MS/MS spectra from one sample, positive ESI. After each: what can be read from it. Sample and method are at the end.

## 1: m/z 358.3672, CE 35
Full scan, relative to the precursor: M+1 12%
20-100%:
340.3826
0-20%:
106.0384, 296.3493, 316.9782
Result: Tentative composition C22H48NO2+. Much of the strong signal is not assigned to this ion. Elutes at 49.9 min.

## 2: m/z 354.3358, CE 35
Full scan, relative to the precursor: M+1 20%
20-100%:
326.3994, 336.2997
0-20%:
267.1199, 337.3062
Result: Tentative composition C22H44NO2+. Much of the strong signal is not assigned to this ion. Elutes at 49.6 min.

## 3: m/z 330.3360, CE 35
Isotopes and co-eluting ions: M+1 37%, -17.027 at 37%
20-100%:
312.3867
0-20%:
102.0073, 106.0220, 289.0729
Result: Tentative composition C20H44NO2+. Much of the strong signal is not assigned to this ion. Elutes at 49.4 min.

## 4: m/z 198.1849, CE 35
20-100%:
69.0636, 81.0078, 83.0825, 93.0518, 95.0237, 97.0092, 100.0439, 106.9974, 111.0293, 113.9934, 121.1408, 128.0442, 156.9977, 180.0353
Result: Tentative composition C12H24NO+. Much of the strong signal is not assigned to this ion. Elutes at 49.3 min.

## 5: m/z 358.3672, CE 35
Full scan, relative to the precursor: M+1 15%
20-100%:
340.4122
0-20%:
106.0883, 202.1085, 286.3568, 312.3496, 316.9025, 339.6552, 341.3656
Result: Tentative composition C22H48NO2+. Much of the strong signal is not assigned to this ion. Elutes at 49.5 min.

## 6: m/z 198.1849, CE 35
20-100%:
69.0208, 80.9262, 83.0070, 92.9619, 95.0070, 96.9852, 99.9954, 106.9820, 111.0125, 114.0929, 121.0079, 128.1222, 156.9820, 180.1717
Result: Tentative composition C12H24NO+. Much of the strong signal is not assigned to this ion. Elutes at 49.3 min.

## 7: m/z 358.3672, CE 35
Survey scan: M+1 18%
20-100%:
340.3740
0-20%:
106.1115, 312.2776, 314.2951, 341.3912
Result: Tentative composition C22H48NO2+. Much of the strong signal is not assigned to this ion. Elutes at 49.5 min.

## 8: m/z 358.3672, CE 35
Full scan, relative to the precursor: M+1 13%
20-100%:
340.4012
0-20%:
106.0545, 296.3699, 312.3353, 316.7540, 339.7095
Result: Tentative composition C22H48NO2+. Much of the strong signal is not assigned to this ion. Elutes at 49.1 min.

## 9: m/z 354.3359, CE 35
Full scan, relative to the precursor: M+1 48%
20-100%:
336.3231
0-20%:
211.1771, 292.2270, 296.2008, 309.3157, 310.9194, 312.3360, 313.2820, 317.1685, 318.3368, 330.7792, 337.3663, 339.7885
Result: Tentative composition C22H44NO2+. Elutes at 49.2 min.

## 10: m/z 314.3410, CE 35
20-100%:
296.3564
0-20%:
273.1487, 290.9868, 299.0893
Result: Ion formula C20H44NO+; adduct and structure open. This scan alone may not settle the call. Much of the strong signal is not assigned to this ion. Elutes at 49.2 min.

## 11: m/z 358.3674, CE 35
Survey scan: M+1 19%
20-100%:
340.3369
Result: Tentative composition C22H48NO2+. Elutes at 50.0 min.

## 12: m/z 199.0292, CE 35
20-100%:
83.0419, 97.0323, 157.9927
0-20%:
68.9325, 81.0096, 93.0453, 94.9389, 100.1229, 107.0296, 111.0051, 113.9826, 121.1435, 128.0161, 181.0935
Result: Small ions: 93.0453 C5H5N2+. Elutes at 49.6 min.

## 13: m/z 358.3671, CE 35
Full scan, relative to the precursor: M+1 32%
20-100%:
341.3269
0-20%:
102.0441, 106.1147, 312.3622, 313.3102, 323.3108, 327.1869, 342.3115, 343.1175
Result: Tentative composition C22H48NO2+. This scan alone may not settle the call. Elutes at 50.1 min.

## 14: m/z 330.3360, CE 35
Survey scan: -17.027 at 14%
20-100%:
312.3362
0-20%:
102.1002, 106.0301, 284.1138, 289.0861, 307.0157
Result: Tentative composition C20H44NO2+. Much of the strong signal is not assigned to this ion. Elutes at 49.4 min.

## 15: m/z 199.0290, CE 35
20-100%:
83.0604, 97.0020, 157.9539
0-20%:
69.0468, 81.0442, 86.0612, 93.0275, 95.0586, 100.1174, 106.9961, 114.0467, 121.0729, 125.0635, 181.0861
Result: Small ions: 83.0604 C4H7N2+, 81.0442 C4H5N2+. Elutes at 49.9 min.

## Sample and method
MS platform: LTQ-FT (Thermo Fisher Scientific)
Sample: a blank or control run
Data set: LC-MS analysis of parsley
Repository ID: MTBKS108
